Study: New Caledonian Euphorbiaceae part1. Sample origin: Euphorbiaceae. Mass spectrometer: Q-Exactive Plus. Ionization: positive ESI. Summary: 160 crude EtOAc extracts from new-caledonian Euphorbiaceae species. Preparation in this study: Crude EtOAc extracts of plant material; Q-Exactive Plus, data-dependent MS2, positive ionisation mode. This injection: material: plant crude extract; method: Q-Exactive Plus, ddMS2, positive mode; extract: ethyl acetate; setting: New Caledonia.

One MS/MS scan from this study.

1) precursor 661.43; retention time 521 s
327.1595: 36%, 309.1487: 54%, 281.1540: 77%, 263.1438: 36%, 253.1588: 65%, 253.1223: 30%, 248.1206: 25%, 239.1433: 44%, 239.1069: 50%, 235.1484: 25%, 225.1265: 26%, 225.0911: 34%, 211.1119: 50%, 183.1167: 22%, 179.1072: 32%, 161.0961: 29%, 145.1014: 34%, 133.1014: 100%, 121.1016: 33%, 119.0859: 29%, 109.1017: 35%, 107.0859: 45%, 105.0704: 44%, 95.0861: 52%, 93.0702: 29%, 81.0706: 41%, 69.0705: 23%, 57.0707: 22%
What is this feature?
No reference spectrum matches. No formula scored well. Low-mass fragments fit 119.0859 C9H11+, 109.1017 C8H13+, 107.0859 C8H11+, 105.0704 C8H9+, 95.0861 C7H11+, 93.0702 C7H9+, 69.0705 C5H9+.
